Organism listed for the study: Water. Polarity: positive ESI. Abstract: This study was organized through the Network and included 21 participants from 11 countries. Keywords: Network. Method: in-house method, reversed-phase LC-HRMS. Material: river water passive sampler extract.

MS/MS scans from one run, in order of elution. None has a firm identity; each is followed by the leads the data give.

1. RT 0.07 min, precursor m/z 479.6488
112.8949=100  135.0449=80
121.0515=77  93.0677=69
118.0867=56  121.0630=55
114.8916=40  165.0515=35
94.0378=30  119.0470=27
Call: Fragments with one fitting formula: 118.0867 C5H12NO2+.

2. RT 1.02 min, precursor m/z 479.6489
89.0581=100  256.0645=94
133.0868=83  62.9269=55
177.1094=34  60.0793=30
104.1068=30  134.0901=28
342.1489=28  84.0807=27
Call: Likely inorganic or metal-containing ion. A better scan would help confirm this.

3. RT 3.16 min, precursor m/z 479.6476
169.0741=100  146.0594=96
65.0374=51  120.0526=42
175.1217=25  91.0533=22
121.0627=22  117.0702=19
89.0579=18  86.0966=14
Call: Fragments with one fitting formula: 117.0702 C9H9+, 86.0966 C5H12N+.

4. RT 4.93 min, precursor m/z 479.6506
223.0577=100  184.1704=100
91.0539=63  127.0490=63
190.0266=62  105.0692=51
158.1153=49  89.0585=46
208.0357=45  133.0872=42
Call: Fragments with one fitting formula: 91.0539 C7H7+.

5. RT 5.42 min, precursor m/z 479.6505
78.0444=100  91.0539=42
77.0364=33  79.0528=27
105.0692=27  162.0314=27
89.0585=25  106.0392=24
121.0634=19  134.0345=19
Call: Fragments with one fitting formula: 91.0539 C7H7+.

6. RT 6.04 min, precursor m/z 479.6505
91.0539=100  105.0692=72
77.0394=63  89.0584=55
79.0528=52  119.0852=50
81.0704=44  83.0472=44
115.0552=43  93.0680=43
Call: Fragments with one fitting formula: 119.0852 C9H11+, 91.0539 C7H7+, 81.0704 C6H9+.

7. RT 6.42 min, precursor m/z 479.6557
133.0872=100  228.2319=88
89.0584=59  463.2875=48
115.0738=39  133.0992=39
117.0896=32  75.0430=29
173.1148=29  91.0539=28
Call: Fragments with one fitting formula: 91.0539 C7H7+.

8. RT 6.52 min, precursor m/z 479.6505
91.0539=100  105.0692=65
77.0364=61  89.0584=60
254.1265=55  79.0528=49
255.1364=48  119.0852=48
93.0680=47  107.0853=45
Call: Fragments with one fitting formula: 119.0852 C9H11+, 107.0853 C8H11+, 91.0539 C7H7+.
